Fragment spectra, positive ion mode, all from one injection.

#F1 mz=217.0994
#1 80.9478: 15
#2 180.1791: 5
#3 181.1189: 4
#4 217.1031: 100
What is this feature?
Reads as inorganic or metal-containing ion. This scan alone may not settle the call. Retention 9.5 min.

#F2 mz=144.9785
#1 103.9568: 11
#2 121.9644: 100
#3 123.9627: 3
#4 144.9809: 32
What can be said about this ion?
Reads as inorganic or metal-containing ion. Retention 9.6 min.

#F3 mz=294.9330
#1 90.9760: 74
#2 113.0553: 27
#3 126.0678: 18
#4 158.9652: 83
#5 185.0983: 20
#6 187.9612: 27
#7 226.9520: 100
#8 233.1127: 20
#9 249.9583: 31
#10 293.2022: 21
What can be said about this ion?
Reads as inorganic or metal-containing ion. Retention 9.7 min.

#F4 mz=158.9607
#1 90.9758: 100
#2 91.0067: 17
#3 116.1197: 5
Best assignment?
Reads as inorganic or metal-containing ion. This scan alone may not settle the call. Retention 9.8 min.

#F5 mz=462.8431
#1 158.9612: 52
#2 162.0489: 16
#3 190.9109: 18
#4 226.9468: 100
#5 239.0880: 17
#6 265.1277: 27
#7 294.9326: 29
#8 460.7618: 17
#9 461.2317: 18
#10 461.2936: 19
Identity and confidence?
Reads as inorganic or metal-containing ion. This scan alone may not settle the call. Retention 9.8 min.

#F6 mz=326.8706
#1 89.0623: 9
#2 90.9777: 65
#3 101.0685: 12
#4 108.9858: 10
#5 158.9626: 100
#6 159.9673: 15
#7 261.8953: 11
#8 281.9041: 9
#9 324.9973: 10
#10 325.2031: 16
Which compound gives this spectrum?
Reads as inorganic or metal-containing ion. This scan alone may not settle the call. Retention 9.8 min.

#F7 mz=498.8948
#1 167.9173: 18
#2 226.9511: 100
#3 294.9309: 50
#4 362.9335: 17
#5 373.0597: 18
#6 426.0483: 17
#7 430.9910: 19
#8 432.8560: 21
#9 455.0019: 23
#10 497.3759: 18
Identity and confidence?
Reads as inorganic or metal-containing ion. This scan alone may not settle the call. Retention 9.9 min.

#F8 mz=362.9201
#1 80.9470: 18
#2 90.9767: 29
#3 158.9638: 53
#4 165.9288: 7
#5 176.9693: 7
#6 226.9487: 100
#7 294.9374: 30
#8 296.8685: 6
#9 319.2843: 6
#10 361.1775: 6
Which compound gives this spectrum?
Reads as inorganic or metal-containing ion. Retention 9.9 min.

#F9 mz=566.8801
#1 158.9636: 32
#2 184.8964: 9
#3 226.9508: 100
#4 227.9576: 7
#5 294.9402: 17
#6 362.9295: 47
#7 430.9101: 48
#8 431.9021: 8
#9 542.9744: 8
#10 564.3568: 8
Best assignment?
Reads as inorganic or metal-containing ion. Retention 9.9 min.

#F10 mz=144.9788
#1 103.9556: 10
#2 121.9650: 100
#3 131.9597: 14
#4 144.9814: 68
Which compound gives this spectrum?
Reads as inorganic or metal-containing ion. Retention 9.9 min.

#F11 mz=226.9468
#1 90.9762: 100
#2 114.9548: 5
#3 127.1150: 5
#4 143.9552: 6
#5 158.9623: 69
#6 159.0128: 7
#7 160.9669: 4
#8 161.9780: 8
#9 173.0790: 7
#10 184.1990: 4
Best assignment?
Reads as inorganic or metal-containing ion. This scan alone may not settle the call. Retention 9.9 min.

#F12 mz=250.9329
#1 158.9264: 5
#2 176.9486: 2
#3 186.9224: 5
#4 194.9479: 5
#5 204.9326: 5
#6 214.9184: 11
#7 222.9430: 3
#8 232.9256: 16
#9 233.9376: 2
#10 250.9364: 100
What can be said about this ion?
Reads as inorganic or metal-containing ion. This scan alone may not settle the call. Retention 10.0 min.

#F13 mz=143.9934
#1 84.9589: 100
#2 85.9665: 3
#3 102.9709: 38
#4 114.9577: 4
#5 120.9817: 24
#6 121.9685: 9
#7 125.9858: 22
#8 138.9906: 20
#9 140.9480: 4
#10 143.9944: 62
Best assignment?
Reads as inorganic or metal-containing ion. Retention 10.0 min.

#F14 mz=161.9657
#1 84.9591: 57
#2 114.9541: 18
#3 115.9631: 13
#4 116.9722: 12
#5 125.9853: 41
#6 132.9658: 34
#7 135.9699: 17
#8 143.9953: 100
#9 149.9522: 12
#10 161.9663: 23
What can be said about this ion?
Reads as inorganic or metal-containing ion. Retention 10.0 min.

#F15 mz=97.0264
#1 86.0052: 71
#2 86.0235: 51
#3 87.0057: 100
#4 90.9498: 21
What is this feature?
Ion formula probably C5H5O2+. Retention 10.0 min.

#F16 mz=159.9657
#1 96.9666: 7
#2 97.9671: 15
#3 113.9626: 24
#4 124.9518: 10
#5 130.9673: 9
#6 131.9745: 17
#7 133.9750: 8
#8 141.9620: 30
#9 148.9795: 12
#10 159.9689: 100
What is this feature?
Reads as inorganic or metal-containing ion. This scan alone may not settle the call. Retention 10.0 min.

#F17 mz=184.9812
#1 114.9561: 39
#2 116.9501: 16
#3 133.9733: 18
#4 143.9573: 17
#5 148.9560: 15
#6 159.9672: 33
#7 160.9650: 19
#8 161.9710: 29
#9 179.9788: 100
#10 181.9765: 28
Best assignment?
Reads as inorganic or metal-containing ion. This scan alone may not settle the call. Retention 10.0 min.

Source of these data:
Organism or sample type: Homo sapiens
Instrument: maXis
Sample: clinical group: healthy; method: C18 reverse phase, ESI positive, maXis; material: facial skin swab; extract: ethanol-water 1:1
Study: Shiseido skin samples
